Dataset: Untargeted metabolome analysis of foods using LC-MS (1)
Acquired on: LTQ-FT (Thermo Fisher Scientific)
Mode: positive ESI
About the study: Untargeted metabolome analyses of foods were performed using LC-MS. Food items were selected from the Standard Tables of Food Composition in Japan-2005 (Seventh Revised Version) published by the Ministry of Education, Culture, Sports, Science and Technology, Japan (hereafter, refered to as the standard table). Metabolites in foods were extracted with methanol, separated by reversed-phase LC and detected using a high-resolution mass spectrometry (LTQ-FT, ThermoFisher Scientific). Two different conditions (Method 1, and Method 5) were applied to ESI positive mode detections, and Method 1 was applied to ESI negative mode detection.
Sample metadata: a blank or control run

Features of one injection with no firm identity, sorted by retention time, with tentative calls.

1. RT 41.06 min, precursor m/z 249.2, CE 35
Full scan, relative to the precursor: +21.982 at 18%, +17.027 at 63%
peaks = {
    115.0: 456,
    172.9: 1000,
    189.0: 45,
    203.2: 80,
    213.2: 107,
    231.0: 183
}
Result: Tentative composition C13H29O4+. This spectrum alone may not be enough to confirm it.

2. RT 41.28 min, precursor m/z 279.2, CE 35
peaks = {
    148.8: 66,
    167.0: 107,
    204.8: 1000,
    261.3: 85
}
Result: Tentative composition C16H23O4+. This spectrum alone may not be enough to confirm it.

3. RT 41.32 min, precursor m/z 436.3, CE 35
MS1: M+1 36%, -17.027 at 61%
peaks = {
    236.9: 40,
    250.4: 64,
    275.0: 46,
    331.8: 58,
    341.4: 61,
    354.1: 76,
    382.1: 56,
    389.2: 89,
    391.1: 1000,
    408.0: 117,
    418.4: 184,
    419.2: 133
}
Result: Tentative composition C26H46NO4+. This spectrum alone may not be enough to confirm it.

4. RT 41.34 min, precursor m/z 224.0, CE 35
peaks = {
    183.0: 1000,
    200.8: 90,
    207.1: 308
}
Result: Likely inorganic or metal-containing ion. This scan alone may not settle the call. The spectrum may be mixed.

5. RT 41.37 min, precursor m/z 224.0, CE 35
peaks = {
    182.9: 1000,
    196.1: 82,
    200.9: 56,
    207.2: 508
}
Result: Likely inorganic or metal-containing ion. This scan alone may not settle the call. The spectrum may be mixed.

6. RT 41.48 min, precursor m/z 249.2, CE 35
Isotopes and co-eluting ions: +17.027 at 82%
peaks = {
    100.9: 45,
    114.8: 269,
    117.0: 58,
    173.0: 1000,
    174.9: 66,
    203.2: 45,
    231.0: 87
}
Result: Tentative composition C13H29O4+. This spectrum alone may not be enough to confirm it.

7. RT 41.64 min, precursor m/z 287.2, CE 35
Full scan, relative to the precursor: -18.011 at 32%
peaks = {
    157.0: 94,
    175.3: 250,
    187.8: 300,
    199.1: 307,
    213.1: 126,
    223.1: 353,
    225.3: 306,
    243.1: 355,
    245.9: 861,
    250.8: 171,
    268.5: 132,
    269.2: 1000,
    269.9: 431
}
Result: Tentative composition C16H31O4+. This spectrum alone may not be enough to confirm it.

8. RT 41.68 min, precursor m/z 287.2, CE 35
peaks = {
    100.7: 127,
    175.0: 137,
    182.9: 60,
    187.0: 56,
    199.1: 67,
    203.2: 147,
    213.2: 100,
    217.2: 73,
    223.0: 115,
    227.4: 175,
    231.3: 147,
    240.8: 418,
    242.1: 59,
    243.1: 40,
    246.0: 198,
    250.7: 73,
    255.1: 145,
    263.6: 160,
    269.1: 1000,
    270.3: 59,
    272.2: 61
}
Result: Tentative composition C16H31O4+. This spectrum alone may not be enough to confirm it.

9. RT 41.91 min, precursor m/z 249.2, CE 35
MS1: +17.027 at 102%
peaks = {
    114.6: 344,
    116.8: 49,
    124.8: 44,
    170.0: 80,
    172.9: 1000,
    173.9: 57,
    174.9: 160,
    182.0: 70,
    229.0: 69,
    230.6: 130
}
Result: Tentative composition C13H29O4+. This spectrum alone may not be enough to confirm it.

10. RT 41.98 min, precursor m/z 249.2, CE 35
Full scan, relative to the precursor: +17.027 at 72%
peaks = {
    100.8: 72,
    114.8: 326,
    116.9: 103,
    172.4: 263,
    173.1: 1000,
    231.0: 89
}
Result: Tentative composition C13H29O4+. This spectrum alone may not be enough to confirm it.

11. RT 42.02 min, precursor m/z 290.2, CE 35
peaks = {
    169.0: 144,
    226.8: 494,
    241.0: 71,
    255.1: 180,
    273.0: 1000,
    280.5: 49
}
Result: Tentative composition C13H24NO6+. This spectrum alone may not be enough to confirm it.

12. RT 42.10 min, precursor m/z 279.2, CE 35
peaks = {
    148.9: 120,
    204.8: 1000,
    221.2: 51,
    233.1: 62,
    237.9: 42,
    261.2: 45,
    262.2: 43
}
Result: Tentative composition C16H23O4+. This spectrum alone may not be enough to confirm it.

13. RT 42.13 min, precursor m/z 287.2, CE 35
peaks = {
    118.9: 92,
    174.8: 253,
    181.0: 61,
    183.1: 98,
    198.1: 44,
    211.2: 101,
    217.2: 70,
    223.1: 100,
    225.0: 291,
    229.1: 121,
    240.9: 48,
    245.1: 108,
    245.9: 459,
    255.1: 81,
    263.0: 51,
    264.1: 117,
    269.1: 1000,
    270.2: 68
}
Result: Tentative composition C16H31O4+. This spectrum alone may not be enough to confirm it.

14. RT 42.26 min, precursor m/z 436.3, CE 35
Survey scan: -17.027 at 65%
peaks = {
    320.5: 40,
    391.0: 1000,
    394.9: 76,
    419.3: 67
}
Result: Tentative composition C26H46NO4+. This spectrum alone may not be enough to confirm it.

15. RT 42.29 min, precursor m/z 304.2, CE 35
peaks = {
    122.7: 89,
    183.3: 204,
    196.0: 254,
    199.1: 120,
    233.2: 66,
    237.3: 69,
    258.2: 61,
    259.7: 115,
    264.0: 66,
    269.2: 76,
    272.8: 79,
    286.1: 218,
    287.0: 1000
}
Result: Tentative composition C14H26NO6+. This spectrum alone may not be enough to confirm it.

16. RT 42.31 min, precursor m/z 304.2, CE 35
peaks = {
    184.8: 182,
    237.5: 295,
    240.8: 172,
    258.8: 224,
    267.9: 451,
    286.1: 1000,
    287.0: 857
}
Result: Tentative composition C14H26NO6+. This spectrum alone may not be enough to confirm it.

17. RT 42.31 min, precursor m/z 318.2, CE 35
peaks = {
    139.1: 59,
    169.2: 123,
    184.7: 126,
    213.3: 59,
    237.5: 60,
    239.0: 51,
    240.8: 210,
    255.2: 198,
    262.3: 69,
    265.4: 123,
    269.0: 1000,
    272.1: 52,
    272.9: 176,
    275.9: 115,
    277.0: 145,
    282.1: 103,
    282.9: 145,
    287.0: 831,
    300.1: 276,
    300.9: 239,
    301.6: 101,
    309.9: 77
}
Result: Tentative composition C15H28NO6+. This spectrum alone may not be enough to confirm it.

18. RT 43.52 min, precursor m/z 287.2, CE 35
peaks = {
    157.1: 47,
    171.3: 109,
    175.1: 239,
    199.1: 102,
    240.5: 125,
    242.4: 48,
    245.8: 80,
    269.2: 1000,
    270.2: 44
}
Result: Tentative composition C16H31O4+. This spectrum alone may not be enough to confirm it.

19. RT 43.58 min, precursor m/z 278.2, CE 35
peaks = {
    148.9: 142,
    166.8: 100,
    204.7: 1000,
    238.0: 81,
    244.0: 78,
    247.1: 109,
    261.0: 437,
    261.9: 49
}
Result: Tentative composition C12H24NO6+. This spectrum alone may not be enough to confirm it.
